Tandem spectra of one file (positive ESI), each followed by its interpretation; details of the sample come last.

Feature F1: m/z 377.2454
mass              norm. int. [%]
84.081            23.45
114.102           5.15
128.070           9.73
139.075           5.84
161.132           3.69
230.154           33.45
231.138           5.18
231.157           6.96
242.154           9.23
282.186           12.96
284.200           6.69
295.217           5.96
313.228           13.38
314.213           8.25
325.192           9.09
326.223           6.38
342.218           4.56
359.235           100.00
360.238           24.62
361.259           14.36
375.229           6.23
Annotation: Precursor loses H2O to 359.235. Formula candidates: C21H33N2O4+ (74% of fragment height). If right, neutral C21H32N2O4, [M+H]+. If C21H33N2O4+: peaks explained: 359.235 C21H31N2O3+, 325.192 C20H25N2O2+, 314.213 C20H28NO2+, 313.228 C20H29N2O+, 295.217 C20H27N2+, 282.186 C19H24NO+, 242.154 C16H20NO+, 231.138 C15H19O2+, 230.154 C15H20NO+, 139.075 C8H11O2+, 128.070 C6H10NO2+, 84.081 C5H10N+. Retention time: 396 s.

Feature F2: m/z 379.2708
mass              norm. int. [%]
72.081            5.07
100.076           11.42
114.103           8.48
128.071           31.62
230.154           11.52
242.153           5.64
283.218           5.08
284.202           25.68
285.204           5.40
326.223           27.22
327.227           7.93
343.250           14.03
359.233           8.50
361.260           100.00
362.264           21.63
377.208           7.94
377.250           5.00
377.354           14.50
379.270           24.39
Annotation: Best ion formula, uncertain: C20H35N4O3+. Retention time: 388 s.
Assigned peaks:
m/z 379.270 precursor
m/z 361.260 C20H33N4O2+ loss of H2O
m/z 343.250 C20H31N4O+ loss of 2 H2O
m/z 326.223 C20H28N3O+ loss of 2 H2O + NH3
m/z 284.202 C19H26NO+ loss of CH9N3O2
m/z 283.218 C19H27N2+ loss of CH8N2O3
m/z 230.154 C15H20NO+
m/z 128.071 C6H10NO2+
m/z 114.103 C5H12N3+
m/z 100.076 C5H10NO+
m/z 72.081 C4H10N+

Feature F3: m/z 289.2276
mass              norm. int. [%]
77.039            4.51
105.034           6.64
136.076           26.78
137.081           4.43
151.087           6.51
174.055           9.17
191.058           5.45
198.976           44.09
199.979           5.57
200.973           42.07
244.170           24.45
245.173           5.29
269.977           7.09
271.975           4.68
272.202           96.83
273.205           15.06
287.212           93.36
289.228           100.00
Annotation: Likely formula C18H28N2O ([M+H]+, ion C18H29N2O+). Retention time: 403 s.

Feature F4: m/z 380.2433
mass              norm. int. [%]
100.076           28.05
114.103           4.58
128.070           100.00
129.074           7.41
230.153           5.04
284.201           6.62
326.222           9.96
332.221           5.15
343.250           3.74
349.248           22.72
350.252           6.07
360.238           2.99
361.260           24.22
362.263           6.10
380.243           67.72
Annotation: Best ion formula, uncertain: C21H34NO5+. Retention time: 392 s.
Assigned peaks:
m/z 380.243 precursor
m/z 284.201 C19H26NO+ loss of C2H8O4
m/z 128.070 C6H10NO2+
m/z 100.076 C5H10NO+

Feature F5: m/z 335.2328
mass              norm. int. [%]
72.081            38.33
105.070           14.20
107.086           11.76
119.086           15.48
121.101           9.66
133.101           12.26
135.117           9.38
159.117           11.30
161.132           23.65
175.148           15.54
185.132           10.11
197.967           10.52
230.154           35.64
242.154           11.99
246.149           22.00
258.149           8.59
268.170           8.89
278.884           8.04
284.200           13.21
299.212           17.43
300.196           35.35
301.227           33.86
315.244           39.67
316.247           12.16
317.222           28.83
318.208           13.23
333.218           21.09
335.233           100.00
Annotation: Best ion formula, uncertain: C19H31N2O3+. Retention time: 401 s.
Assigned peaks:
m/z 335.233 precursor
m/z 318.208 C19H28NO3+ loss of NH3
m/z 317.222 C19H29N2O2+ loss of H2O
m/z 300.196 C19H26NO2+ loss of H2O + NH3
m/z 299.212 C19H27N2O+ loss of 2 H2O
m/z 268.170 C18H22NO+ loss of CH9NO2
m/z 258.149 C16H20NO2+ loss of C3H11NO
m/z 246.149 C15H20NO2+ loss of C4H11NO
m/z 242.154 C16H20NO+ loss of C3H11NO2
m/z 230.154 C15H20NO+
m/z 185.132 C14H17+
m/z 175.148 C13H19+
m/z 161.132 C12H17+
m/z 159.117 C12H15+
m/z 135.117 C10H15+
m/z 133.101 C10H13+
m/z 121.101 C9H13+
m/z 119.086 C9H11+
m/z 107.086 C8H11+
m/z 105.070 C8H9+
m/z 72.081 C4H10N+

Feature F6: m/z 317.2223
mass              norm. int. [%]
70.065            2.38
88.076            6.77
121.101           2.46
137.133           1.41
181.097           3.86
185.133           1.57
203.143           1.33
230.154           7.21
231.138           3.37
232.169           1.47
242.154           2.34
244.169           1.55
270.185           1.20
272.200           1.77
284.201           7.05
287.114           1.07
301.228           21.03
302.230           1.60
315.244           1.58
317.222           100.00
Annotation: The ion is C19H29N2O2+. Retention time: 394 s.
Assigned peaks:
m/z 317.222 precursor
m/z 272.200 C18H26NO+ loss of CH3NO
m/z 270.185 C18H24NO+ loss of CH5NO
m/z 244.169 C16H22NO+ loss of C3H7NO
m/z 242.154 C16H20NO+ loss of C3H9NO
m/z 231.138 C15H19O2+ loss of C4H10N2
m/z 230.154 C15H20NO+ loss of C4H9NO
m/z 203.143 C14H19O+
m/z 185.133 C14H17+
m/z 181.097 C9H13N2O2+
m/z 137.133 C10H17+
m/z 121.101 C9H13+
m/z 88.076 C4H10NO+
m/z 70.065 C4H8N+

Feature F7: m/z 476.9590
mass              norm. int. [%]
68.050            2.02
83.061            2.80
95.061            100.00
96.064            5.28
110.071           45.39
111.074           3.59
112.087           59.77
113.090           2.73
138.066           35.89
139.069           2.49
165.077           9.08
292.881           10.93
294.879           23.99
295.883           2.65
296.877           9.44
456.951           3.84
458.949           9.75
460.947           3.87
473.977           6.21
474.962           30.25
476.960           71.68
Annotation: By mass alone: 138.066 C6H8N3O+, 112.087 C5H10N3+, 110.071 C5H8N3+, 95.061 C5H7N2+. Possible markers: 110.071 (histidine immonium). Retention time: 395 s.

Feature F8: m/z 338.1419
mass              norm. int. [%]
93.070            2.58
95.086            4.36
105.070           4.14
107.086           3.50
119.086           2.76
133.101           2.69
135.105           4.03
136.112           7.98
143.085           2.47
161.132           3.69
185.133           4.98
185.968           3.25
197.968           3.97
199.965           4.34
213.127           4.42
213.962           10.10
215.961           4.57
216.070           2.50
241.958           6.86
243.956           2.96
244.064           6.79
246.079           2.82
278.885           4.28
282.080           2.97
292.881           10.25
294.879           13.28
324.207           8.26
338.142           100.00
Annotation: Precursor loses C4H8 to 282.080. By mass alone: 161.132 C12H17+, 143.085 C11H11+, 136.112 C9H14N+, 133.101 C10H13+, 119.086 C9H11+, 107.086 C8H11+, 105.070 C8H9+, 95.086 C7H11+, 93.070 C7H9+. Retention time: 393 s.

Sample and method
Sample origin: Verongula (sponge)
Extract: dichloromethane-methanol (1:1)
Method: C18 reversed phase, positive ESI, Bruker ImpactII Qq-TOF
Material: frozen sponge tissue
Title: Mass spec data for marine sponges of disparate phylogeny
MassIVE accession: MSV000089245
